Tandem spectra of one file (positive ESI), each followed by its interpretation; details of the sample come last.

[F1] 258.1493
83.0857; 63 (C6H11+) / 98.0239; 45 (C4H4NO2+) / 103.0543; 75 (C8H7+) / 111.0802; 41 (C7H11O+) / 113.0598; 64 (C6H9O2+) / 131.0492; 47 (C9H7O+) / 158.0601; 60 (C10H8NO+) / 159.0442; 999 (C10H7O2+ (loss of C6H13N))
176.0706; 724 (C10H10NO2+ (loss of C6H10)) / 184.1330; 49 / 217.1619; 100 / 223.1689; 79 / 240.2326; 40 / 258.1492; 852 (C16H20NO2+ precursor)
-> Likely formula C16H19NO2 ([M+H]+, ion C16H20NO2+). Retention time: 4.3 min.

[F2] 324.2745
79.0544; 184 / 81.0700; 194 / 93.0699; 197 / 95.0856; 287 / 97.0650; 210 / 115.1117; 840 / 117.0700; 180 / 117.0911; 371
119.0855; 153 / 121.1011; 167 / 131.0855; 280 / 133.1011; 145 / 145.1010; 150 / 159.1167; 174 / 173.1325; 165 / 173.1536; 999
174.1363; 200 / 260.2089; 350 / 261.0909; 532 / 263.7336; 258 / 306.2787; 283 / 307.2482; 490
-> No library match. Formula: undetermined. Mass differences fit NH3 to 307.2482. Fragments with one fitting formula: 121.1011 C9H13+, 119.0855 C9H11+, 117.0700 C9H9+, 97.0650 C6H9O+, 95.0856 C7H11+, 93.0699 C7H9+, 81.0700 C6H9+, 79.0544 C6H7+. Retention time: 4.4 min.

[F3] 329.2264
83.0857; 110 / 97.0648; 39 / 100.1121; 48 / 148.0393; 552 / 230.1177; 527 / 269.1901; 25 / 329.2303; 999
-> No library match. Formula: undetermined. Fragments with one fitting formula: 100.1121 C6H14N+, 83.0857 C6H11+. Retention time: 4.4 min.

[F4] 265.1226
91.0543; 178 (C7H7+) / 115.0543; 60 (C9H7+) / 117.0699; 740 (C9H9+) / 131.0492; 67 (C9H7O+) / 143.0492; 86 (C10H7O+) / 149.0597; 94 (C9H9O2+) / 203.0854; 86 (C16H11+ (loss of C2H6O2)) / 204.0936; 47
219.0833; 52 / 219.1172; 252 (C17H15+ (loss of CH2O2)) / 229.1014; 518 (C18H13+ (loss of 2 H2O)) / 232.0883; 54 / 247.0740; 206 / 247.1102; 999 / 265.1198; 171 (C18H17O2+ precursor)
-> Ion formula C18H17O2+; adduct and structure open. Retention time: 4.5 min.

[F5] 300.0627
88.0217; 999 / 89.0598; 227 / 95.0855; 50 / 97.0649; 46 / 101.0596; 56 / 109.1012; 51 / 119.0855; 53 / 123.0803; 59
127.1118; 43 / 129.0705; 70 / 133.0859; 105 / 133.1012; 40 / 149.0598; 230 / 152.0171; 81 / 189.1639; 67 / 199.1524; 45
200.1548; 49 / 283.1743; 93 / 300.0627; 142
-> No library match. Formula: undetermined. Fragments with one fitting formula: 129.0705 C10H9+, 119.0855 C9H11+, 109.1012 C8H13+, 89.0598 C4H9O2+. Commonly read as 89.0598 (polyethylene glycol unit), though other structures fit. Retention time: 4.4 min.

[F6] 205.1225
107.0492; 318 (C7H7O+ (loss of C6H10O)) / 121.0649; 540 (C8H9O+ (loss of C5H8O)) / 133.0648; 48 (C9H9O+ (loss of C4H8O)) / 145.0650; 58 (C10H9O+ (loss of C3H8O)) / 147.0803; 41 (C10H11O+ (loss of C3H6O)) / 149.0235; 999 / 149.0597; 211 (C9H9O2+ (loss of C4H8)) / 159.0805; 140 (C11H11O+ (loss of C2H6O))
187.1117; 99 (C13H15O+ (loss of H2O)) / 205.1222; 127 (C13H17O2+ precursor)
-> Ion formula C13H17O2+; adduct and structure open. Retention time: 4.5 min.

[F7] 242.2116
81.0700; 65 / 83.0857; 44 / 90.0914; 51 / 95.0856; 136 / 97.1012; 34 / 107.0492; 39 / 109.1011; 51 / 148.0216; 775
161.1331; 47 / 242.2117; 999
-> Ion formula C14H28NO2+; adduct and structure open. Retention time: 4.4 min.

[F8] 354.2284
85.0649; 81 (C5H9O+) / 107.0492; 434 (C7H7O+) / 121.0649; 655 (C8H9O+) / 133.0648; 92 (C9H9O+) / 137.0600; 48 (C8H9O2+) / 145.0650; 69 (C10H9O+) / 147.0806; 64 (C10H11O+) / 149.0598; 138 (C9H9O2+)
159.0806; 72 (C11H11O+) / 161.0962; 51 (C11H13O+) / 173.0964; 76 (C12H13O+) / 187.1119; 328 (C13H15O+) / 191.1068; 205 (C12H15O2+) / 205.1225; 999 (C13H17O2+)
-> Likely formula C19H28O5 ([M+NH4]+, ion C19H32NO5+). Retention time: 4.5 min.

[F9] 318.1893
81.0701; 173 (C6H9+) / 88.0216; 605 / 95.0855; 421 (C7H11+) / 97.0648; 999 (C6H9O+) / 99.0441; 523 (C5H7O2+) / 101.0597; 689 (C5H9O2+) / 105.0701; 258 (C8H9+) / 109.0648; 319 (C7H9O+)
109.1012; 300 (C8H13+) / 111.0805; 168 (C7H11O+) / 113.0597; 387 (C6H9O2+) / 115.0753; 264 (C6H11O2+) / 123.0805; 412 / 137.0961; 402 (C9H13O+) / 141.0912; 157 (C8H13O2+) / 155.1068; 270 (C9H15O2+)
167.9937; 437 / 169.0863; 334 (C9H13O3+) / 179.1070; 203 / 213.0911; 513 / 219.1746; 340 / 262.1437; 941
-> Likely formula C15H24O6 ([M+NH4]+, ion C15H28NO6+). Retention time: 4.5 min.

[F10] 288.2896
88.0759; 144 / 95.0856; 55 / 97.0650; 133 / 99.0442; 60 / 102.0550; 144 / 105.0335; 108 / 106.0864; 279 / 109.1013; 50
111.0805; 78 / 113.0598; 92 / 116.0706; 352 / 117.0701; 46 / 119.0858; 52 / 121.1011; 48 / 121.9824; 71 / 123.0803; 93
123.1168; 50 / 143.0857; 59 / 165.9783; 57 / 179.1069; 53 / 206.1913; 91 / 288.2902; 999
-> Tentative composition C17H38NO2+. Retention time: 4.5 min.

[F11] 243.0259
76.0219; 54 (C2H6NS+) / 88.0217; 25 (C3H6NS+) / 95.0857; 13 (C7H11+) / 105.0337; 23 (C7H5O+) / 123.0803; 12 / 133.0522; 45 (C8H7NO+•) / 136.0217; 48 (C7H6NS+) / 149.0296; 50 (C8H7NS+•)
150.0008; 11 (C7H4NOS+ (loss of C2H7NOS)) / 153.9781; 169 (C6H4NS2+ (loss of C3H7NO2)) / 154.9858; 26 (C6H5NS2+•) / 162.0789; 89 (C9H10N2O+•) / 163.0863; 12 (C9H11N2O+ (loss of OS2)) / 164.0403; 72 (C8H8N2S+•) / 178.0558; 17 / 179.0639; 141 (C9H11N2S+ (loss of O2S))
195.0588; 67 (C9H11N2OS+ (loss of OS)) / 215.9790; 14 / 225.0153; 15 (C9H9N2OS2+ (loss of H2O)) / 225.1291; 18 / 226.0817; 33 / 243.0259; 999 (C9H11N2O2S2+ precursor)
-> Likely formula C9H10N2O2S2 ([M+H]+, ion C9H11N2O2S2+). Retention time: 4.5 min.

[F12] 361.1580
88.0216; 181 / 89.0249; 42 / 115.0541; 43 (C9H7+) / 117.0698; 138 (C9H9+) / 217.1016; 44 (C17H13+) / 228.0945; 58 / 229.1013; 999 (C18H13+) / 230.1094; 130 (C18H14+•)
245.0957; 116 (C18H13O+) / 319.9294; 124 / 343.1481; 398 (C27H19+ (loss of H2O)) / 361.1554; 203 (C27H21O+ precursor)
-> Likely formula C27H20O ([M+H]+, ion C27H21O+). Retention time: 4.5 min.

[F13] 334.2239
79.0545; 176 (C6H7+) / 81.0699; 269 (C6H9+) / 91.0544; 184 (C7H7+) / 93.0701; 171 (C7H9+) / 95.0857; 271 (C7H11+) / 97.0648; 999 (C6H9O+) / 99.0442; 384 (C5H7O2+) / 101.0598; 545 (C5H9O2+)
105.0336; 153 (C7H5O+) / 107.0857; 172 (C8H11+) / 109.0649; 451 (C7H9O+) / 111.0805; 330 (C7H11O+) / 113.0597; 645 (C6H9O2+) / 115.0756; 503 (C6H11O2+) / 123.0806; 379 / 137.0960; 177 (C9H13O+)
153.0910; 153 (C9H13O2+) / 167.9936; 166 / 169.0862; 217 (C9H13O3+) / 252.1015; 153 / 292.9854; 368 / 316.2643; 145
-> Tentative composition C16H32NO6+. A better scan would help confirm this. Retention time: 4.5 min.

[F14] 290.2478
90.0915; 292 (C4H12NO+) / 91.0543; 887 (C7H7+) / 105.0700; 999 (C8H9+) / 107.0492; 57 (C7H7O+) / 117.0700; 78 (C9H9+) / 145.1013; 186 (C11H13+) / 147.1169; 497 (C11H15+) / 169.0862; 76
183.9887; 230 / 242.2483; 45 / 290.2468; 790 (C19H32NO+ precursor)
-> Likely formula C19H31NO ([M+H]+, ion C19H32NO+). Retention time: 4.4 min.

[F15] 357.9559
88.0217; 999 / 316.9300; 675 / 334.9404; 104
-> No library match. Ranked ion formulas (unconfirmed): C7H9N3O8PS2+ 0.14; C13H13BrNO2S2+ 0.11. Retention time: 4.5 min.

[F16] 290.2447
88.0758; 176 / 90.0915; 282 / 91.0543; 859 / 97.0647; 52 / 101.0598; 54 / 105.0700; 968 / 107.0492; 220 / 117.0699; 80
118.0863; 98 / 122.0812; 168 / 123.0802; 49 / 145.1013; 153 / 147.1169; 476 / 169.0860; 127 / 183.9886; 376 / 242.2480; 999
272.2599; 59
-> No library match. Formula: undetermined. Fragments with one fitting formula: 122.0812 C4H12NO3+, 118.0863 C5H12NO2+, 90.0915 C4H12NO+, 88.0758 C4H10NO+. Retention time: 4.4 min.

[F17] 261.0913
91.0542; 20 (C7H7+) / 105.0337; 25 (C7H5O+) / 111.0265; 16 / 115.0541; 12 (C9H7+) / 117.0699; 29 / 129.0700; 14 (C10H9+) / 131.0856; 12 / 133.0286; 78 (C8H5O2+)
139.0213; 20 / 143.0860; 19 / 145.0648; 13 (C10H9O+) / 202.0777; 20 / 205.1012; 33 (C16H13+ (loss of C2O2)) / 215.0858; 225 (C17H11+ (loss of CH2O2)) / 217.1012; 29 (C17H13+ (loss of CO2)) / 219.0812; 25 (C16H11O+ (loss of C2H2O))
233.0963; 120 (C17H13O+ (loss of CO)) / 233.1305; 13 / 243.0805; 243 (C18H11O+ (loss of H2O)) / 243.1190; 11 / 244.0884; 50 (C18H12O+•) / 261.0912; 999 (C18H13O2+ precursor)
-> Likely formula C18H12O2 ([M+H]+, ion C18H13O2+). Retention time: 4.5 min.

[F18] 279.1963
79.0545; 128 (C6H7+) / 81.0701; 157 (C6H9+) / 91.0543; 194 (C7H7+) / 93.0700; 147 (C7H9+) / 95.0493; 132 (C6H7O+) / 105.0700; 154 (C8H9+) / 109.0649; 179 (C7H9O+) / 117.0698; 142 (C9H9+)
119.0857; 129 (C9H11+) / 123.0806; 127 / 129.0699; 145 (C10H9+) / 131.0856; 178 (C10H11+) / 133.1012; 263 (C10H13+) / 137.0962; 124 (C9H13O+) / 151.1117; 143 (C10H15O+) / 157.1013; 139
205.0648; 130 / 215.0858; 152 / 217.1012; 155 / 233.0601; 999 / 233.0955; 316 / 261.0912; 474
-> Ion formula C17H27O3+; adduct and structure open. Retention time: 4.3 min.

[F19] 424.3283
79.0544; 65 (C6H7+) / 81.0700; 151 (C6H9+) / 88.0216; 206 / 88.0756; 89 / 90.8783; 53 / 95.0859; 60 (C7H11+) / 97.0648; 129 (C6H9O+) / 99.0441; 65 (C5H7O2+)
99.0803; 369 (C6H11O+) / 100.9292; 55 / 101.0961; 124 (C6H13O+) / 109.1017; 101 (C8H13+) / 115.0754; 263 (C6H11O2+) / 117.0910; 129 (C6H13O2+) / 123.0807; 91 / 157.1223; 999 (C9H17O2+)
175.1330; 95 (C9H19O3+) / 229.1021; 67 / 231.2440; 64 / 349.8968; 63 / 407.3018; 82 (C21H43O7+ (loss of NH3))
-> Tentatively C=CCOCC(C)OCC(C)OCC(C)OCC(C)OCC(C)OCC(C)O (C21H42O7, [M+NH4]+). Likely class: Organooxygen compounds. Retention time: 4.5 min.
Possible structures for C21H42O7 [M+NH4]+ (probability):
- C=CCOCC(C)OCC(C)OCC(C)OCC(C)OCC(C)OCC(C)O 59%
- none of these 41%

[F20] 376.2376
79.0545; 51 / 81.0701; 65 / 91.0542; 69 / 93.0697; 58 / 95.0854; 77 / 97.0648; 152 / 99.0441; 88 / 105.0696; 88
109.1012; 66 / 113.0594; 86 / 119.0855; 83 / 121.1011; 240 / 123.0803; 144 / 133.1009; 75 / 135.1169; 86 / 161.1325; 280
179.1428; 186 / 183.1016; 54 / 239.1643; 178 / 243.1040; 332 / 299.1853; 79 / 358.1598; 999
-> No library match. Formula: undetermined. Fragments with one fitting formula: 161.1325 C12H17+, 135.1169 C10H15+, 133.1009 C10H13+, 121.1011 C9H13+, 119.0855 C9H11+, 109.1012 C8H13+, 105.0696 C8H9+, 95.0854 C7H11+, 93.0697 C7H9+, 91.0542 C7H7+, 81.0701 C6H9+, 79.0545 C6H7+. Retention time: 4.4 min.

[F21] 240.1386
79.0545; 76 (C6H7+ from *c1ccccc1) / 91.0543; 999 (C7H7+ benzyl/tropylium) / 105.0336; 928 (C7H5O+ benzoyl) / 119.0856; 368 (C9H11+ from *C(C)Cc1ccccc1) / 122.0601; 647 (C7H8NO+ from *NC(=O)c1ccccc1) / 240.1385; 491 (C16H18NO+ precursor)
-> [M+H]+ of C16H17NO, probably N-[(2R)-1-phenylpropan-2-yl]benzamide, CC(Cc1ccccc1)NC(=O)c1ccccc1. Likely class: Benzene and substituted derivatives. Retention time: 4.3 min.
Possible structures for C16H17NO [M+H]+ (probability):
- N-[(2R)-1-phenylpropan-2-yl]benzamide, CC(Cc1ccccc1)NC(=O)c1ccccc1 70%
- none of these 30%

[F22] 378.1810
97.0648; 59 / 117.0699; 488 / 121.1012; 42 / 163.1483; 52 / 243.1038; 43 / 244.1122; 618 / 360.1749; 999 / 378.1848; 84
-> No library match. Formula: undetermined. Fragments with one fitting formula: 163.1483 C12H19+, 117.0699 C9H9+. Retention time: 4.4 min.

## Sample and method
Species: Marinobacter
Instrument: Q Exactive
Preparation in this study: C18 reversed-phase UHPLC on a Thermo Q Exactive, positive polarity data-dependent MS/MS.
Treatment: iron 3 mM
Data set: Bacterial inhibitory zone exp 20190118
